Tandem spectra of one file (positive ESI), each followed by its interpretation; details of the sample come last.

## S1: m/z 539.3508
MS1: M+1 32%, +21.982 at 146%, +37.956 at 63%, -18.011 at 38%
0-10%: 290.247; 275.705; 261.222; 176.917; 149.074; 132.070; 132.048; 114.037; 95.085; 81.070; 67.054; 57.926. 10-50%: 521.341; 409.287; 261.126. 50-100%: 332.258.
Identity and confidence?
Tentative composition C29H51N2O5S+. Elutes at 7.2 min. CE 27.5.
Peaks:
- 67.054 C5H7+
- 81.070 C6H9+
- 95.085 C7H11+
- 114.037 C5H8NS+
- 132.048 C5H10NOS+
- 149.074 C5H13N2OS+
- 261.126 C11H21N2O3S+
- 261.222 C18H29O+
- 290.247 C19H32NO+
- 332.258 C21H34NO2+
- 409.287 C23H41N2O2S+ loss of C6H10O3
- 521.341 C29H49N2O4S+ loss of H2O

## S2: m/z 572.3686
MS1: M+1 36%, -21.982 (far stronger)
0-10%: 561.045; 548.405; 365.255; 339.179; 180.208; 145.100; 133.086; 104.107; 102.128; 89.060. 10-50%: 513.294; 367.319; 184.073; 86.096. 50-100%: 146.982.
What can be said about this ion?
C28H56NNaO7P+; most likely C28H56NO7P as [M+Na]+. No structure assigned. Class: Glycerophospholipids. Elutes at 7.2 min. CE 27.5.
Peaks:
- 86.096 C5H12N+
- 102.128 C6H16N+
- 104.107 C5H14NO+
- 146.982 C2H5NaO4P+
- 513.294 C25H47NaO7P+ loss of C3H9N

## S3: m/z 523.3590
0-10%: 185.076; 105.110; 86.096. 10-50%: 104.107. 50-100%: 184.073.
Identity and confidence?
The ion is C26H53NO7P+. The selected precursor is its M+1 isotope peak. Elutes at 7.3 min. CE 27.5.

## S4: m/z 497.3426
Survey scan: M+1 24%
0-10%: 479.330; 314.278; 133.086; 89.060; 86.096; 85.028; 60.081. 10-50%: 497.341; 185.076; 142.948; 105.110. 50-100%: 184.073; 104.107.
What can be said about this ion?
The ion is C24H51NO7P+. The selected precursor is its M+1 isotope peak. Elutes at 7.3 min. CE 27.5.

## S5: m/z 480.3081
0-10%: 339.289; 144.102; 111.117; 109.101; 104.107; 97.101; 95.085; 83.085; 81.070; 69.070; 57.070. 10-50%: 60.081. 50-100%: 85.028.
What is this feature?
C23H47NO7P+; most likely C23H46NO7P as [M+H]+. No structure assigned. Class: Glycerophospholipids. This scan alone may not settle the call. The spectrum may be mixed. Elutes at 7.4 min. CE 27.5.
Peaks:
- 60.081 C3H10N+
- 69.070 C5H9+
- 83.085 C6H11+
- 85.028 C4H5O2+
- 97.101 C7H13+
- 104.107 C5H14NO+
- 111.117 C8H15+
- 144.102 C7H14NO2+

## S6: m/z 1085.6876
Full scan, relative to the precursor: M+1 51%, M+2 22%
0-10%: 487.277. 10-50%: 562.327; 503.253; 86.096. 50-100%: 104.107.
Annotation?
Tentative composition C52H108KN2O14P2+. Another ion of the same compound would help confirm this. Elutes at 7.4 min. CE 27.5.
Peaks:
- 86.096 C5H12N+
- 104.107 C5H14NO+

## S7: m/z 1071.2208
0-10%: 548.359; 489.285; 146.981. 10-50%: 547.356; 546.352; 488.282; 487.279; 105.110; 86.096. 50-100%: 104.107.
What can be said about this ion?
By mass alone: 104.107 C5H14NO+, 86.096 C5H12N+. The spectrum may be mixed. Elutes at 7.4 min. CE 27.5.

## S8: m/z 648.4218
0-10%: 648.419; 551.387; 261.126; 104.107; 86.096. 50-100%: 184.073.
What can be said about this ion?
Tentative composition C33H63NO9P+. Elutes at 7.5 min. CE 27.5.
Peaks:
- 104.107 C5H14NO+
- 551.387 C32H56O5P+ loss of CH7NO4
- 648.419 C33H63NO9P+ precursor

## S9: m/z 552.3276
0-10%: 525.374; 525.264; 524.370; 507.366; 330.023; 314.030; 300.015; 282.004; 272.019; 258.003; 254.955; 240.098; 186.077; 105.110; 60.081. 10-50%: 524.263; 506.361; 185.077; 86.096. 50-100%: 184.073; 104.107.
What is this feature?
By mass alone: 104.107 C5H14NO+, 86.096 C5H12N+. Tentative formulas, best first: C28H46N3O8+ (score 0.15, explains 56%). Elutes at 7.5 min. CE 27.5.

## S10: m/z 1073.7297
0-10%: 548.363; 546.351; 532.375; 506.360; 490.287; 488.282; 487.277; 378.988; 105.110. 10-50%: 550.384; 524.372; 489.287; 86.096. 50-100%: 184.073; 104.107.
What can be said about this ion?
By mass alone: 104.107 C5H14NO+, 86.096 C5H12N+. The spectrum may be mixed. Elutes at 7.5 min. CE 27.5.

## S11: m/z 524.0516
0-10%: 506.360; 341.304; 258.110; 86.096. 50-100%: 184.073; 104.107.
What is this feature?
By mass alone: 104.107 C5H14NO+, 86.096 C5H12N+. Tentative formulas, best first: C17H18NO18+ (score 0.73, explains 78%). The spectrum may be mixed. Elutes at 7.5 min. CE 27.5.

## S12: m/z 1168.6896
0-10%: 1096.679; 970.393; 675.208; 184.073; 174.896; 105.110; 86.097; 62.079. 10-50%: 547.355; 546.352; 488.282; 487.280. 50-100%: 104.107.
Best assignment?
By mass alone: 104.107 C5H14NO+, 86.097 C5H12N+. Elutes at 7.5 min. CE 27.5.

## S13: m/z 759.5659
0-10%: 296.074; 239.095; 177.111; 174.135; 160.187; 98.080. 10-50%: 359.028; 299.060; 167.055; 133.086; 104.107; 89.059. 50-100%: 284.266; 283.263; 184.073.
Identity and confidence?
By mass alone: 133.086 C6H13O3+, 104.107 C5H14NO+, 89.059 C4H9O2+. Elutes at 7.5 min. CE 27.5.

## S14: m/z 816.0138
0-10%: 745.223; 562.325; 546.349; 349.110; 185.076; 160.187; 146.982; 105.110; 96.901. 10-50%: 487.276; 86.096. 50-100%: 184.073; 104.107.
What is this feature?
By mass alone: 104.107 C5H14NO+, 86.096 C5H12N+. Elutes at 7.5 min. CE 27.5.

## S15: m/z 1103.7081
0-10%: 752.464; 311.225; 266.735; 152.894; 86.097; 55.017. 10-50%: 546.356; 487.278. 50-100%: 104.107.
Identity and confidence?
Tentative composition C58H104N4NaO10S2+. Another ion of the same compound would help confirm this. Elutes at 7.5 min. CE 27.5.
Peaks:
- 55.017 C3H3O+
- 86.097 C5H12N+
- 104.107 C5H14NO+

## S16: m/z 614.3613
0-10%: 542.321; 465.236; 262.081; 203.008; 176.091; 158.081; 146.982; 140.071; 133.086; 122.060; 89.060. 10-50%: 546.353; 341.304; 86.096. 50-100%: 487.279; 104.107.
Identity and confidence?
By mass alone: 158.081 C7H12NO3+, 104.107 C5H14NO+, 86.096 C5H12N+. The spectrum may be mixed. Elutes at 7.5 min. CE 27.5.

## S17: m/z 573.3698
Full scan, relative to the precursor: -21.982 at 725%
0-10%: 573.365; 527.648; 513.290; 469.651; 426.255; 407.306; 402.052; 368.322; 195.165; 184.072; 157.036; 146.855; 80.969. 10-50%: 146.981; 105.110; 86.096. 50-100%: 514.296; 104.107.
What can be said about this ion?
Mass differences fit C3H9N to 514.296. By mass alone: 104.107 C5H14NO+, 86.096 C5H12N+. Elutes at 7.6 min. CE 27.5.

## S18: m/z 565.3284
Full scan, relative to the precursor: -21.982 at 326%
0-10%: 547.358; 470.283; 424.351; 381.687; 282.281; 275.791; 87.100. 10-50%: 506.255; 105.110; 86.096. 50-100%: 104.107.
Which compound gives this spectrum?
Mass differences fit C3H9N to 506.255. By mass alone: 104.107 C5H14NO+, 86.096 C5H12N+. Elutes at 7.6 min. CE 27.5.

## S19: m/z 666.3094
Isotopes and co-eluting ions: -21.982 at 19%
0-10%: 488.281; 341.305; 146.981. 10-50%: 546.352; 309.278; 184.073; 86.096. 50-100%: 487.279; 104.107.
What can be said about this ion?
By mass alone: 104.107 C5H14NO+, 86.096 C5H12N+. Elutes at 7.6 min. CE 27.5.

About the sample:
Mass spectrometer: Thermo Q Exactive Orbitrap
Study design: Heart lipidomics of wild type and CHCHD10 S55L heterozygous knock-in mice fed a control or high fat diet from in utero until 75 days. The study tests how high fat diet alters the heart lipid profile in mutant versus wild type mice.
This injection: run type: pooled QC; method: positive mode; material: Heart; sample source: Heart; chromatography: Reversed phase; Imtakt Cadenza CD-C18 (150 x 2.1mm, 3um)
Study: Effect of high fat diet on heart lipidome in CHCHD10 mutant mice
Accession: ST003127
